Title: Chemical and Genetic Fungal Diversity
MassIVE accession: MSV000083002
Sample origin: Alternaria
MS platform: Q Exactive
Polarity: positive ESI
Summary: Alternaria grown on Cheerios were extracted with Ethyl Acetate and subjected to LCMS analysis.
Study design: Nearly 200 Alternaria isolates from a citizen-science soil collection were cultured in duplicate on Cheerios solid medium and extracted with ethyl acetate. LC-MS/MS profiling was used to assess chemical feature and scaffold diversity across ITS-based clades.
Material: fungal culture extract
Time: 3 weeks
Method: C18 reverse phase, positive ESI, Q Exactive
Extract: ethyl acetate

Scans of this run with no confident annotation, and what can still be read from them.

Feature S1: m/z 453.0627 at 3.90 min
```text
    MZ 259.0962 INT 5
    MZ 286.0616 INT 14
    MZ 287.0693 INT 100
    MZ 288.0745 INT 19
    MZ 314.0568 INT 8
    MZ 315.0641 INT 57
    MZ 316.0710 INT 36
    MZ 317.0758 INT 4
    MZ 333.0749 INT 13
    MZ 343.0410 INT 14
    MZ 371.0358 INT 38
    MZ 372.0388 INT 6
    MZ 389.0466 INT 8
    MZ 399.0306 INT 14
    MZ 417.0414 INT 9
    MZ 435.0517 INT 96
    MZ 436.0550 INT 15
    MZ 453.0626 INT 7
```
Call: Likely formula C23H16O8S ([M+H]+, ion C23H17O8S+).
Peaks:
m/z 453.0626 C23H17O8S+ precursor
m/z 435.0517 C23H15O7S+ (loss of H2O)
m/z 417.0414 C23H13O6S+ (loss of 2 H2O)
m/z 389.0466 C22H13O5S+ (loss of CH2O2 + H2O)
m/z 343.0410 C21H11O3S+ (loss of C2H6O5)
m/z 333.0749 C20H13O5+ (loss of C3H4O3S)
m/z 316.0710 C20H12O4+•
m/z 315.0641 C20H11O4+ (loss of C3H6O4S)
m/z 287.0693 C19H11O3+ (loss of C4H6O5S)
m/z 286.0616 C19H10O3+•

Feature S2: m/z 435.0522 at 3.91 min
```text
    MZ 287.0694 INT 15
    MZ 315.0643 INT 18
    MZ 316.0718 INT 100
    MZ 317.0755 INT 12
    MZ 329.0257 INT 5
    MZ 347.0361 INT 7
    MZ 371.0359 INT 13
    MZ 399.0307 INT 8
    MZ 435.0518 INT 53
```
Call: Best ion formula, uncertain: C23H15O7S+. Another ion of the same compound would help confirm this.
Peaks:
m/z 435.0518 C23H15O7S+ precursor
m/z 347.0361 C20H11O4S+ (loss of C3H4O3)
m/z 316.0718 C20H12O4+•
m/z 315.0643 C20H11O4+ (loss of C3H4O3S)
m/z 287.0694 C19H11O3+ (loss of C4H4O4S)

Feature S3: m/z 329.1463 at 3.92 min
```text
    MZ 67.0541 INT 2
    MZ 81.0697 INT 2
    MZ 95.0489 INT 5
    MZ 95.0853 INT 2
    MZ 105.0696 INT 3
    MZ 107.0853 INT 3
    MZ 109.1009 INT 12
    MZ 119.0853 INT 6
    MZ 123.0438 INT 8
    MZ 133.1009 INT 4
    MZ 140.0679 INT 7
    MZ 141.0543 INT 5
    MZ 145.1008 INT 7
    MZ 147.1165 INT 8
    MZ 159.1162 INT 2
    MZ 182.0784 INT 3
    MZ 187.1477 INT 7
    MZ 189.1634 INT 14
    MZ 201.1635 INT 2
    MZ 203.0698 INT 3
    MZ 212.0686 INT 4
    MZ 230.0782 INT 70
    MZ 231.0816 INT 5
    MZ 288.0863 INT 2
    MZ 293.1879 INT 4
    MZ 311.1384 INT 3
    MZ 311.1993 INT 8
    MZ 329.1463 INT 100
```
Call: [M+Na]+ of C16H22N2O4; probably acetyl-phenylalanylvaline, CC(=O)NC(Cc1ccccc1)C(=O)NC(C(=O)O)C(C)C or a near isomer.
Chance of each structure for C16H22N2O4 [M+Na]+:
acetyl-phenylalanylvaline, CC(=O)NC(Cc1ccccc1)C(=O)NC(C(=O)O)C(C)C (0.27)
something else (0.73)
Peaks:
m/z 329.1463 C16H22N2NaO4+ precursor
m/z 230.0782 C11H13NNaO3+ (loss of C5H9NO)
m/z 203.0698 C12H11O3+ (loss of C4H11N2NaO)
m/z 189.1634 C14H21+ (loss of C2HN2NaO4)
m/z 187.1477 C14H19+ (loss of C2H3N2NaO4)
m/z 147.1165 C11H15+ (loss of C5H7N2NaO4)
m/z 145.1008 C11H13+ (loss of C5H9N2NaO4)
m/z 141.0543 C7H9O3+ (loss of C9H13N2NaO)
m/z 140.0679 C5H11NNaO2+ (loss of C11H11NO2)
m/z 133.1009 C10H13+ (loss of C6H9N2NaO4)
m/z 123.0438 C7H7O2+
m/z 119.0853 C9H11+
m/z 109.1009 C8H13+
m/z 107.0853 C8H11+
m/z 105.0696 C8H9+
m/z 95.0489 C6H7O+

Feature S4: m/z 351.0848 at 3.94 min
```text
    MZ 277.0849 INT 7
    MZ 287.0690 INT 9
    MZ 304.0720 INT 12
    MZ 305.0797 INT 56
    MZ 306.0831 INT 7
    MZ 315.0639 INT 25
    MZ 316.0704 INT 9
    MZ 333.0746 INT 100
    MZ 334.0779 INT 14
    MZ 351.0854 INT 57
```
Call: Likely formula C20H14O6 ([M+H]+, ion C20H15O6+).
Chance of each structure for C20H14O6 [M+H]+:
Stemphyltoxin II, O=C1CCC2(O)c3c(ccc(O)c31)-c1ccc(O)c3c1C2C1OC1C3=O (0.10)
O=C1C=Cc2c3c4c(c(O)ccc4c4ccc(O)c1c24)C(O)C(O)C3O (0.09)
Alteichin, O=C1CC(O)C2c3c(ccc(O)c31)-c1ccc(O)c3c1C2(O)C=CC3=O (0.04)
something else (0.77)
Peaks:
m/z 351.0854 C20H15O6+ precursor
m/z 333.0746 C20H13O5+ (loss of H2O)
m/z 315.0639 C20H11O4+ (loss of 2 H2O)
m/z 305.0797 C19H13O4+ (loss of CH2O2)
m/z 304.0720 C19H12O4+•
m/z 287.0690 C19H11O3+ (loss of CH2O2 + H2O)
m/z 277.0849 C18H13O3+ (loss of C2H2O3)

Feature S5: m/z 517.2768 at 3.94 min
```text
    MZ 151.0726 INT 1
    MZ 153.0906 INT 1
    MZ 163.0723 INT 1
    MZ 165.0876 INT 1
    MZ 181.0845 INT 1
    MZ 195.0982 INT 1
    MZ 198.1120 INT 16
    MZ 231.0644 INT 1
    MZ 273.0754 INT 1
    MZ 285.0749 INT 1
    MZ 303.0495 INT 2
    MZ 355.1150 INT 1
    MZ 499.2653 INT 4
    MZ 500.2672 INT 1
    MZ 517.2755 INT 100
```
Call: Best ion formula, uncertain: C27H42NaO8+.

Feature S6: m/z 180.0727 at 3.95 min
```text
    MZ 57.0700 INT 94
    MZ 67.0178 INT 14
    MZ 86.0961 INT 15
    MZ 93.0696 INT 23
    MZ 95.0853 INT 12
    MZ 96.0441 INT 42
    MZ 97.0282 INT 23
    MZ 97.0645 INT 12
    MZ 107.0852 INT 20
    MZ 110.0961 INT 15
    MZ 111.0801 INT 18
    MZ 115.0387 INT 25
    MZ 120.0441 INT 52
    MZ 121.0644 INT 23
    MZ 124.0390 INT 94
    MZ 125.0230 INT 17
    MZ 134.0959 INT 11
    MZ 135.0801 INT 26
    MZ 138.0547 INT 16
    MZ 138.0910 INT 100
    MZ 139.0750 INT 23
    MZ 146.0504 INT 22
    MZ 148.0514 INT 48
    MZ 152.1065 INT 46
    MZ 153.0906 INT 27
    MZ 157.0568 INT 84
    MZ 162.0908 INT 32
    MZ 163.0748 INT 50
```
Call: By mass alone: 134.0959 C9H12N+, 107.0852 C8H11+, 97.0282 C5H5O2+, 96.0441 C5H6NO+, 67.0178 C4H3O+, 57.0700 C4H9+. No confident formula. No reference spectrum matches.

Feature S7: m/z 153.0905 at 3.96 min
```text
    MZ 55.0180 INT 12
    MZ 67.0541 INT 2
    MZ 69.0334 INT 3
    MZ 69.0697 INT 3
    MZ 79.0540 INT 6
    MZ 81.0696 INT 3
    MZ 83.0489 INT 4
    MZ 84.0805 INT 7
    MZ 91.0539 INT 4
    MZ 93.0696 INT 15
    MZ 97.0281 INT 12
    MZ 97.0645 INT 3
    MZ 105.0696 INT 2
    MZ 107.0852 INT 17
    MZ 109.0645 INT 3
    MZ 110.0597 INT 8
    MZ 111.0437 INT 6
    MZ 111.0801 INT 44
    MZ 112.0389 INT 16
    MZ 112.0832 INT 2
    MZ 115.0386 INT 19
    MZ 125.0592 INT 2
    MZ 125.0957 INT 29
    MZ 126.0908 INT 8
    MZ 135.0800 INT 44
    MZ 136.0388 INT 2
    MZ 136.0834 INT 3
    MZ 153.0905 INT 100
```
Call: Losses from the precursor: H2O to 135.0800, CO to 125.0957, C2H2O to 111.0801, CH2O2 to 107.0852. By mass alone: 135.0800 C9H11O+, 125.0957 C8H13O+, 125.0592 C7H9O2+, 111.0801 C7H11O+, 111.0437 C6H7O2+, 110.0597 C6H8NO+, 109.0645 C7H9O+, 107.0852 C8H11+, 97.0645 C6H9O+, 97.0281 C5H5O2+, 93.0696 C7H9+, 91.0539 C7H7+, 84.0805 C5H10N+, 83.0489 C5H7O+, 81.0696 C6H9+, 79.0540 C6H7+, 69.0697 C5H9+, 69.0334 C4H5O+, 67.0541 C5H7+, 55.0180 C3H3O+. No confident formula. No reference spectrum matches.

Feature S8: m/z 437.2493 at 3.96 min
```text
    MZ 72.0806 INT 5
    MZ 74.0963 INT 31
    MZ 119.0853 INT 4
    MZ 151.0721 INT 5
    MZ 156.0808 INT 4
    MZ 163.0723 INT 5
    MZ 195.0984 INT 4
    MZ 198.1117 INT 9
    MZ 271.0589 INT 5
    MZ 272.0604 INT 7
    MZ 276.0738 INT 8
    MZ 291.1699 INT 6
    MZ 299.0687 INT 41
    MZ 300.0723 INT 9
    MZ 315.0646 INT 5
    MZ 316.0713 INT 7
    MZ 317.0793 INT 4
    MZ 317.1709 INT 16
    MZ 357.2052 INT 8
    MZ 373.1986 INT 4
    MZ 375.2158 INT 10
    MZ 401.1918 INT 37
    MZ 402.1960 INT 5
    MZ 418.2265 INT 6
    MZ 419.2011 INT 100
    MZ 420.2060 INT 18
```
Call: By mass alone: 74.0963 C4H12N+, 72.0806 C4H10N+. No confident formula. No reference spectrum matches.

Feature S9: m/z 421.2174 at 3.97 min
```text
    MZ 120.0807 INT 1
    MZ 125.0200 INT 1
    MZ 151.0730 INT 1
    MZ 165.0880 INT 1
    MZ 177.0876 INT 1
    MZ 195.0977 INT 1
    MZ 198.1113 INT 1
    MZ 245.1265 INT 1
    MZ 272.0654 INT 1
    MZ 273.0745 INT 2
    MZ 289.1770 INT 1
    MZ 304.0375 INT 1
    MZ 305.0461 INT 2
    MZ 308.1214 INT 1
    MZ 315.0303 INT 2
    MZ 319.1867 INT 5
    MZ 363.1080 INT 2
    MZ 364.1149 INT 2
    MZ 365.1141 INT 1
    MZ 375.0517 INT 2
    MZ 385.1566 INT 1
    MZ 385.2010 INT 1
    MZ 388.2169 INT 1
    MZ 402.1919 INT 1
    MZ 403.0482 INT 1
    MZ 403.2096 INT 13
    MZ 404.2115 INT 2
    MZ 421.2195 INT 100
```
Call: The ion is C21H34NaO7+. This scan alone may not settle the call.

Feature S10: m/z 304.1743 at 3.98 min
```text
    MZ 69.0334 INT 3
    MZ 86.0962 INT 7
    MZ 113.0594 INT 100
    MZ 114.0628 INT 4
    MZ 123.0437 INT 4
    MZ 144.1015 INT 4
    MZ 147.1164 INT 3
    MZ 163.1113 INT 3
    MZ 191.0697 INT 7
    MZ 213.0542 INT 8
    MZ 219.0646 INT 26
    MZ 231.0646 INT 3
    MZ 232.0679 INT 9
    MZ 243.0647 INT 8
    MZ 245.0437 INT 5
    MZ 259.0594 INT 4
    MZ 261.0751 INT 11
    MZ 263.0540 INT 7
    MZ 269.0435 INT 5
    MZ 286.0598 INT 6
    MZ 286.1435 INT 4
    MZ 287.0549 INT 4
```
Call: [M+NH4]+ of C14H22O6; best candidate, uncertain: C=C(C)C(=O)OCCOCCOCCOC(=O)C(=C)C. Likely class: Carboxylic acids and derivatives.
Chance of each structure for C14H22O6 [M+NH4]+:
C=C(C)C(=O)OCCOCCOCCOC(=O)C(=C)C (0.61)
CC=CC(=O)OCCOCCOCCOC(=O)C=CC (0.03)
something else (0.36)
Peaks:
m/z 191.0697 C11H11O3+ (loss of C3H15NO3)
m/z 123.0437 C7H7O2+ (loss of C7H19NO4)
m/z 113.0594 C6H9O2+ (loss of C8H17NO4)

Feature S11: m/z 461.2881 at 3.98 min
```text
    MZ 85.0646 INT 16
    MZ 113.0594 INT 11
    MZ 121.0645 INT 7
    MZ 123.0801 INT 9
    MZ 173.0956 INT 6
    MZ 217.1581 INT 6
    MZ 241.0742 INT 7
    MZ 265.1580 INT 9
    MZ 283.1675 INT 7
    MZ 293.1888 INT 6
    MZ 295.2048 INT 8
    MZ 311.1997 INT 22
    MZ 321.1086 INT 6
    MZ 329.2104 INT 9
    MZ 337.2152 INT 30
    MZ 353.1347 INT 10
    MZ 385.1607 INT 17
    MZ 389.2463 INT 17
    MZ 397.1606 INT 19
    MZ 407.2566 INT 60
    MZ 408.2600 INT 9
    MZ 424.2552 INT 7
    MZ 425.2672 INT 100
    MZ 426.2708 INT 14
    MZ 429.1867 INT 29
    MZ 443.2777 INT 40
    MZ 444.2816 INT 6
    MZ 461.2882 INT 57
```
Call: Likely formula C27H40O6 ([M+H]+, ion C27H41O6+). Likely class: Steroids and steroid derivatives.
Peaks:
m/z 461.2882 C27H41O6+ precursor
m/z 443.2777 C27H39O5+ (loss of H2O)
m/z 425.2672 C27H37O4+ (loss of 2 H2O)
m/z 407.2566 C27H35O3+ (loss of 3 H2O)
m/z 389.2463 C27H33O2+ (loss of H8O4)
m/z 329.2104 C21H29O3+ (loss of C6H12O3)
m/z 311.1997 C21H27O2+ (loss of C6H14O4)
m/z 295.2048 C21H27O+ (loss of C6H14O5)
m/z 283.1675 C19H23O2+ (loss of C8H18O4)
m/z 217.1581 C15H21O+
m/z 173.0956 C12H13O+
m/z 123.0801 C8H11O+
m/z 121.0645 C8H9O+
m/z 113.0594 C6H9O2+
m/z 85.0646 C5H9O+

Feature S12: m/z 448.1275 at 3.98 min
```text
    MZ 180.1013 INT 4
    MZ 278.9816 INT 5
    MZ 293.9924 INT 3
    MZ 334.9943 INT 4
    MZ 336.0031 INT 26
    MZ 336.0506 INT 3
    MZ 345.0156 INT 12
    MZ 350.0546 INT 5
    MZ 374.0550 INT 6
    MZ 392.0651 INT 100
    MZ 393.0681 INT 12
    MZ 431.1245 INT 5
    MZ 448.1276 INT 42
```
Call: Reads as metal adduct ion.

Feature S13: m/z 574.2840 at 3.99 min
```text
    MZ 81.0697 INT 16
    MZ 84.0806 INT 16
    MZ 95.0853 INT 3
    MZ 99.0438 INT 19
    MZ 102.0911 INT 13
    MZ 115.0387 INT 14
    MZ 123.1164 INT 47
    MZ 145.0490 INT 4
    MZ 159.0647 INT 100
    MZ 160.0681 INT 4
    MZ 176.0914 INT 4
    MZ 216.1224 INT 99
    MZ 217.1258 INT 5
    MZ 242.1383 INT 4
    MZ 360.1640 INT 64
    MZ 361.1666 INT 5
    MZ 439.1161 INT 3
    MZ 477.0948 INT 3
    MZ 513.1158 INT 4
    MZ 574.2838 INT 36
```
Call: Best ion formula, uncertain: C27H44NO12+.
Peaks:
m/z 574.2838 C27H44NO12+ precursor
m/z 360.1640 C16H26NO8+
m/z 242.1383 C12H20NO4+
m/z 216.1224 C10H18NO4+
m/z 159.0647 C7H11O4+
m/z 123.1164 C9H15+
m/z 115.0387 C5H7O3+
m/z 102.0911 C5H12NO+
m/z 99.0438 C5H7O2+
m/z 84.0806 C5H10N+
m/z 81.0697 C6H9+

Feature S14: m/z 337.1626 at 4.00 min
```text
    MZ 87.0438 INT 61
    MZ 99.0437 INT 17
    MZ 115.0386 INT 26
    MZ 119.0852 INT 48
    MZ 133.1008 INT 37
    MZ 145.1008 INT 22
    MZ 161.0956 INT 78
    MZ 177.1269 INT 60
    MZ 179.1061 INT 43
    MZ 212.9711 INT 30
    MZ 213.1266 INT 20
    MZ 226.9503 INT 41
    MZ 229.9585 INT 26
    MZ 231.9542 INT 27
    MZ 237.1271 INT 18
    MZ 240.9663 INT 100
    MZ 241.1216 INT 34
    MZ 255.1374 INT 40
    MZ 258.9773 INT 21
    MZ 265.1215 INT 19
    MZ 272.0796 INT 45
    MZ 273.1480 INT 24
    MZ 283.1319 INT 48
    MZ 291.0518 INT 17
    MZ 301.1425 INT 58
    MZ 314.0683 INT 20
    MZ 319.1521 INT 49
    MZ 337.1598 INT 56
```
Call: Losses from the precursor: H2O to 319.1521, 2 H2O to 301.1425, 3 H2O to 283.1319, CH2O2 + H2O to 273.1480. By mass alone: 145.1008 C11H13+, 133.1008 C10H13+, 119.0852 C9H11+, 115.0386 C5H7O3+, 99.0437 C5H7O2+, 87.0438 C4H7O2+. No confident formula. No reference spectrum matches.

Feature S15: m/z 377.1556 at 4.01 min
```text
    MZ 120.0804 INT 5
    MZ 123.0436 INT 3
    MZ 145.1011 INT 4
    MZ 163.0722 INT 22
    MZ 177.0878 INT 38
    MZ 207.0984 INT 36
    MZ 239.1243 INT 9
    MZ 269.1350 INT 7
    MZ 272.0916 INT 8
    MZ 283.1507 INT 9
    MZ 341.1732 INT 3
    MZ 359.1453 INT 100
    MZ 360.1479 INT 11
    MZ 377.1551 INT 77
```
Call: Likely formula C18H26O7 ([M+Na]+, ion C18H26NaO7+).
Peaks:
m/z 377.1551 C18H26NaO7+ precursor
m/z 359.1453 C18H24NaO6+ (loss of H2O)
m/z 269.1350 C12H22NaO5+ (loss of C6H4O2)
m/z 239.1243 C11H20NaO4+ (loss of C7H6O3)
m/z 207.0984 C10H16NaO3+ (loss of C8H10O4)
m/z 177.0878 C9H14NaO2+
m/z 163.0722 C8H12NaO2+
